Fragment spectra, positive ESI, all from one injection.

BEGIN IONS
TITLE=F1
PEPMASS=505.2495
129.1025 20 C6H13N2O+
150.0916 21 C9H12NO+
198.1130 42 C10H16NO3+
216.1235 100 C10H18NO4+
244.1285 42 C10H18N3O4+
247.1459 27
421.2072 36
422.2113 20 C17H32N3O9+
451.2191 27 C21H31N4O7+
469.2300 21 C21H33N4O8+
END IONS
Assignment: C21H37N4O10+; most likely C21H36N4O10 as [M+H]+. No structure assigned. Estimated probability 0.90. It comes off at 1.0 min.
Ranked candidates for C21H36N4O10 [M+H]+: CC(C)C(NCC(=O)C(O)C(O)C(O)CO)C(=O)N1CCCC1C(=O)NC(CCC(N)=O)C(=O)O (in silico) (5%); CC(C)C(NCC1(O)OCC(O)C(O)C1O)C(=O)N1CCCC1C(=O)NC(CCC(N)=O)C(=O)O (in silico) (5%); none of these (90%)

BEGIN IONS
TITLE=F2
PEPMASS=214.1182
82.0662 15
84.0823 11
84.9591 23
85.0387 14 C3H5N2O+
99.0948 14
110.0671 12
116.0705 100 C5H10NO2+
120.0806 22 C8H10N+
127.0862 59 C6H11N2O+
197.0909 12 C9H13N2O3+
END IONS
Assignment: C9H16N3O3+; most likely C9H15N3O3 as [M+H]+. No structure assigned. Estimated probability 0.77. It comes off at 1.3 min.

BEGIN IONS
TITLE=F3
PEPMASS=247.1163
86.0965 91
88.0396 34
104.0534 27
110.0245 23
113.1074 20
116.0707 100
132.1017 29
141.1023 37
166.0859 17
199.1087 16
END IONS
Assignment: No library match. Formula: undetermined. Low-mass fragments fit 141.1023 C7H13N2O+, 116.0707 C5H10NO2+, 113.1074 C6H13N2+, 110.0245 C5H4NO2+, 88.0396 C3H6NO2+, 86.0965 C5H12N+. Often a marker: 86.0965 (leucine or isoleucine immonium); isomers are possible. It comes off at 1.4 min.

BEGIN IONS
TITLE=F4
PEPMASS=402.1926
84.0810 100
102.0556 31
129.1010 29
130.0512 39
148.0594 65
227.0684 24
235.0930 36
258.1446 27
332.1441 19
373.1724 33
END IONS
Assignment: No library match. Formula: undetermined. Low-mass fragments fit 102.0556 C4H8NO2+, 84.0810 C5H10N+. Often a marker: 84.0810 (lysine or pipecolate immonium); isomers are possible. It comes off at 1.5 min.

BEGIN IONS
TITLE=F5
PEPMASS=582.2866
129.1022 52 C6H13N2O+
155.0815 18 C7H11N2O2+
187.1079 52 C8H15N2O3+
268.1262 26
351.1650 17
357.1770 47 C15H25N4O6+
396.1908 21 C22H26N3O4+
454.2296 100 C20H32N5O7+
455.2330 37
582.2873 23 C25H40N7O9+ (precursor)
END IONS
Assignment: C25H40N7O9+; most likely C25H39N7O9 as [M+H]+. No structure assigned. Estimated probability 0.71. It comes off at 1.5 min.
Ranked candidates for C25H39N7O9 [M+H]+: CC(N)C(=O)NCC(=O)N1CCCC1C(=O)N1CC(O)CC1C(=O)NCC(=O)N1CCCC1C(=O)NC(C)C(=O)O (in silico) (16%); none of these (84%)

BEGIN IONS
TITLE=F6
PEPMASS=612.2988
127.0839 12
187.1067 23
256.1299 12
268.1298 20
357.1797 29 C20H25N2O4+
358.1795 14
454.2295 100 C20H32N5O7+
455.2331 34
511.2459 10
612.2988 17 C26H42N7O10+ (precursor)
END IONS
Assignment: Best ion formula, uncertain: C26H42N7O10+. Estimated probability 0.68. It comes off at 1.5 min.

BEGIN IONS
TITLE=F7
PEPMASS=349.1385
84.0451 41 C4H6NO+
110.0707 34
120.0802 36 C8H10N+
130.0656 38 C9H8N+
146.0574 40
157.0978 100 C7H13N2O2+
171.0771 41 C7H11N2O3+
173.1298 37
183.1131 31 C9H15N2O2+
205.1009 42 C16H13+
END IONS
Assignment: Best ion formula, uncertain: C17H21N2O6+. This scan alone may not settle the call. Estimated probability 0.70. It comes off at 1.7 min.

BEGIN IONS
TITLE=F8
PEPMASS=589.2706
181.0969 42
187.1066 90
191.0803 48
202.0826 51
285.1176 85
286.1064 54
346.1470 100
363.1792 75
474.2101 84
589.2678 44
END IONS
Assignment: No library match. Formula: undetermined. It comes off at 1.8 min.

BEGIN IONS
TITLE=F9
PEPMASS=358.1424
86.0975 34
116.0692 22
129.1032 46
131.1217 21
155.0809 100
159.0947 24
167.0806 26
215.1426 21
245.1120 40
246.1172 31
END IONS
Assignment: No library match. Formula: undetermined. Low-mass fragments fit 129.1032 C6H13N2O+. It comes off at 2.0 min.

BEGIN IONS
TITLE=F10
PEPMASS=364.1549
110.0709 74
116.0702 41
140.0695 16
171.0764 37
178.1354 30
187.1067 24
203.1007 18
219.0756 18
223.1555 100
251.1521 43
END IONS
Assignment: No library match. Formula: undetermined. Low-mass fragments fit 116.0702 C5H10NO2+, 110.0709 C5H8N3+. Often a marker: 110.0709 (histidine immonium); isomers are possible. It comes off at 2.0 min.

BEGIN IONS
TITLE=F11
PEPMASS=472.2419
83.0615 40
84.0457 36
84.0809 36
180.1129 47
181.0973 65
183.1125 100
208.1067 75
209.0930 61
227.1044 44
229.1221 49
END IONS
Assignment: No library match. Formula: undetermined. Low-mass fragments fit 84.0809 C5H10N+. Often a marker: 84.0809 (lysine or pipecolate immonium); isomers are possible. It comes off at 2.0 min.

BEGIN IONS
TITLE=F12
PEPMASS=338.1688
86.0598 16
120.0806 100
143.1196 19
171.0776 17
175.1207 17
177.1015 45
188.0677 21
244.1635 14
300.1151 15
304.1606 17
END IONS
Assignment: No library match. Formula: undetermined. Low-mass fragments fit 120.0806 C8H10N+, 86.0598 C4H8NO+. Often a marker: 120.0806 (phenylalanine immonium); isomers are possible. It comes off at 2.1 min.

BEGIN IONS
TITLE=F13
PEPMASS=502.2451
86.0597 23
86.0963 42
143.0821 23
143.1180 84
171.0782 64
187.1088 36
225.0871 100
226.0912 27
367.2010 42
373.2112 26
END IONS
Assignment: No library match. Formula: undetermined. Low-mass fragments fit 86.0963 C5H12N+, 86.0597 C4H8NO+. Often a marker: 86.0963 (leucine or isoleucine immonium); isomers are possible. It comes off at 2.1 min.

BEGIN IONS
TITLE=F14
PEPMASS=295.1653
84.0435 18 C4H6NO+
84.0803 8 C5H10N+
86.0963 78 C5H12N+
102.0547 9 C4H8NO2+
110.0701 16
120.0808 100 C8H10N+
136.0749 22 C8H10NO+
165.0561 18
166.0844 21
231.1155 12
END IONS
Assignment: C15H23N2O4+; most likely C15H22N2O4 as [M+H]+. No structure assigned. Class: Carboxylic acids and derivatives. Estimated probability 0.74. It comes off at 2.1 min.
Ranked candidates for C15H22N2O4 [M+H]+: 2-(6-aminohexanoylamino)-3-(4-hydroxyphenyl)propanoic acid, NCCCCCC(=O)NC(Cc1ccc(O)cc1)C(=O)O (14%); H-Leu-Tyr-OH, CC(C)CC(N)C(=O)NC(Cc1ccc(O)cc1)C(=O)O (13%); Ile-Tyr, CCC(C)C(N)C(=O)NC(Cc1ccc(O)cc1)C(=O)O (4%); none of these (69%)

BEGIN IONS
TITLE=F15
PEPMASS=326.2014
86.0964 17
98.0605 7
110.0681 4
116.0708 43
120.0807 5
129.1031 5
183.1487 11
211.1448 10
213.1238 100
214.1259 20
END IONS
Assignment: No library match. Formula: undetermined. Low-mass fragments fit 129.1031 C6H13N2O+, 116.0708 C5H10NO2+, 98.0605 C5H8NO+, 86.0964 C5H12N+. Often a marker: 86.0964 (leucine or isoleucine immonium); isomers are possible. It comes off at 2.2 min.

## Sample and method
Organism: Prevotella nigrescens
Mass spectrometer: maXis
This injection: medium: reinforced clostridial medium with bile salts; extract: methanol; strain: Prevotella nigrescens CC14M; material: bacterial culture; time: 72 h anaerobic incubation; method: polar C18 reverse phase, positive ESI, maXis Q-ToF
Dataset: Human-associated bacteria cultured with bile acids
